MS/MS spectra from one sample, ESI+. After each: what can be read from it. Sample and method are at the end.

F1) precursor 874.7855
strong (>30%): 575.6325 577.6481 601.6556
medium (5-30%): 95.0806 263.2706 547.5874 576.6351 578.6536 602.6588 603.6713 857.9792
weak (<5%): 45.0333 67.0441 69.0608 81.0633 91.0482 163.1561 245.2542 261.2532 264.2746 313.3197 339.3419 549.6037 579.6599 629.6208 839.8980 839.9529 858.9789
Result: The ion is C55H104NO6+. This scan alone may not settle the call. (p = 0.97). RT 52 s.

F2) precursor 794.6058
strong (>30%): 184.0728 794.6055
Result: Likely the lipid PC O-38:5 (C46H84NO7P, [M+H]+). (p = 0.86). RT 240 s.
Peaks:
- 184.0728 C5H15NO4P+
- 794.6055 precursor

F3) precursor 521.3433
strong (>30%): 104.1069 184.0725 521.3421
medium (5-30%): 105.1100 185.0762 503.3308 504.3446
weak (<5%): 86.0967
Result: Likely the lipid LPC 18:2 (C26H50NO7P, [M+H]+). What was isolated is the M+1 isotope of that ion. (p = 0.80). RT 377 s.

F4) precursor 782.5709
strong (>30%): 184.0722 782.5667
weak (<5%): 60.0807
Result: Likely formula C44H80NO8P ([M+H]+, ion C44H81NO8P+). (p = 0.94). RT 501 s.
Peaks:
- 184.0722 C5H15NO4P+
- 782.5667 precursor

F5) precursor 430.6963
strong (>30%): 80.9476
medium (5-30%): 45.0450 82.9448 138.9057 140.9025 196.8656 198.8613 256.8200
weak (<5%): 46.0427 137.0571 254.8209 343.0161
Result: Reads as inorganic or metal-containing ion. (p = 0.80). RT 824 s.

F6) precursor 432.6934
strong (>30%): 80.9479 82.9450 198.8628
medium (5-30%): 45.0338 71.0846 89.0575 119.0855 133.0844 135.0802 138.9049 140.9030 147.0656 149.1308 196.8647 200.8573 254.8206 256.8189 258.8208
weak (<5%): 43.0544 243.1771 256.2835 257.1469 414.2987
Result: Reads as inorganic or metal-containing ion. (p = 0.80). RT 830 s.

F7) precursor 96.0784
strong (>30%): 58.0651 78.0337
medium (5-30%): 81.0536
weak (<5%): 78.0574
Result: Ion formula probably C4H11NNa+. (p = 0.54). RT 844 s.
Chance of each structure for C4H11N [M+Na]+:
- Diethylamine, CCNCC, p=0.41
- other, p=0.59
Peaks:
- 58.0651 C3H8N+ loss of CH3Na

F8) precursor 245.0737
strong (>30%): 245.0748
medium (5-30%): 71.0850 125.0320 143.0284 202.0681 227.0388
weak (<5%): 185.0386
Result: Likely formula C7H14N2O6 ([M+Na]+, ion C7H14N2NaO6+). (p = 0.72). RT 925 s.
Chance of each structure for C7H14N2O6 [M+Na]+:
- Antibiotic SF 1933, NC(=O)NC(C=O)C(O)C(O)C(O)CO, p=0.10
- [(2S,3R,4R,5R)-2,3,4,5,6-pentahydroxyhexylidene]urea, NC(=O)N=CC(O)C(O)C(O)C(O)CO, p=0.05
- other, p=0.85
Peaks:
- 71.0850 C5H11+ loss of C2H3N2NaO6
- 125.0320 C3H6N2NaO2+ loss of C4H8O4
- 202.0681 C6H13NNaO5+ loss of HNCO
- 245.0748 precursor

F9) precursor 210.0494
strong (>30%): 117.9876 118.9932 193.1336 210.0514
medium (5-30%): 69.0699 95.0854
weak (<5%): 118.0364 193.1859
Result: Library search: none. No confident formula. RT 928 s.

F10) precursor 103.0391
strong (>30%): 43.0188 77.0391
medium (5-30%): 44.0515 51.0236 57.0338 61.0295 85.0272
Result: The ion is C4H7O3+. Some main peaks are unassigned, so the spectrum may be mixed. RT 967 s.

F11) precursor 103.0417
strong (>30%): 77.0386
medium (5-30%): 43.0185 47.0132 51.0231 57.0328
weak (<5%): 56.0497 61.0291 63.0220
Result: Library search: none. No confident formula. RT 1030 s.

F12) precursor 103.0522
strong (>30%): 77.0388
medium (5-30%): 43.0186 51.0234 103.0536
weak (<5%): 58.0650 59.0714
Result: Ion formula probably C8H7+. (p = 0.82). RT 1082 s.
Peaks:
- 51.0234 C4H3+ loss of C4H4
- 77.0388 C6H5+ loss of C2H2
- 103.0536 precursor

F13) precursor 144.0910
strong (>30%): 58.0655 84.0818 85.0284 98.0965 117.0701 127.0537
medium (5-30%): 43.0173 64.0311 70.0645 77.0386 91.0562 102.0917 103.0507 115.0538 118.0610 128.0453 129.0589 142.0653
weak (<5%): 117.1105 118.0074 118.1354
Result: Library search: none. No confident formula. By mass alone: 102.0917 C5H12NO+, 98.0965 C6H12N+, 85.0284 C4H5O2+, 84.0818 C5H10N+. Possible markers: 84.0818 (lysine or pipecolate immonium). RT 1111 s.

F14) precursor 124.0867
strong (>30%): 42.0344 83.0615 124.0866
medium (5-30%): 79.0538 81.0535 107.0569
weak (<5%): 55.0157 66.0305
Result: The ion is C6H10N3+. This scan alone may not settle the call. (p = 0.96). RT 1137 s.
Peaks:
- 42.0344 C2H4N+ loss of C4H6N2
- 124.0866 precursor

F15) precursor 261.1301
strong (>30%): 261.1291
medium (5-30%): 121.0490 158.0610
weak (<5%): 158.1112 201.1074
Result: Ion formula probably C10H22NaO6+. This ion alone may not settle the call. RT 1151 s.

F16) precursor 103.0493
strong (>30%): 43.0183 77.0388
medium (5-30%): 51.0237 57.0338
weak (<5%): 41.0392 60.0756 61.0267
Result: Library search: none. No confident formula. By mass alone: 57.0338 C3H5O+, 43.0183 C2H3O+. RT 1173 s.

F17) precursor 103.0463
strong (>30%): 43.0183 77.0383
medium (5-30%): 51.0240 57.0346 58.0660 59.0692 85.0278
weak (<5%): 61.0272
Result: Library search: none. No confident formula. By mass alone: 58.0660 C3H8N+. RT 1175 s.

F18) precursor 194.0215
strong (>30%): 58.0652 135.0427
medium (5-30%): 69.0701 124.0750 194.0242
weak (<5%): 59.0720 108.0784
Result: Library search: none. No confident formula. By mass alone: 58.0652 C3H8N+. RT 1304 s.

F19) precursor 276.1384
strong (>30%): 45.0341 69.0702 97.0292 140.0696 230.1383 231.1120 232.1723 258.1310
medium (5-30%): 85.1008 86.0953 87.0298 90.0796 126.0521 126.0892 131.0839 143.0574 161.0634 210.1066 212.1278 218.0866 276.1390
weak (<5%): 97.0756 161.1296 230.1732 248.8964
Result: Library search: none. No confident formula. By mass alone: 97.0292 C5H5O2+, 86.0953 C5H12N+, 85.1008 C6H13+, 69.0702 C5H9+, 45.0341 C2H5O+. Possible markers: 86.0953 (leucine or isoleucine immonium). RT 1343 s.

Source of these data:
Species: Homo sapiens
Mass spectrometer: 6545 Q-TOF LC/MS
Run details: dose: 15 uL injection
Study: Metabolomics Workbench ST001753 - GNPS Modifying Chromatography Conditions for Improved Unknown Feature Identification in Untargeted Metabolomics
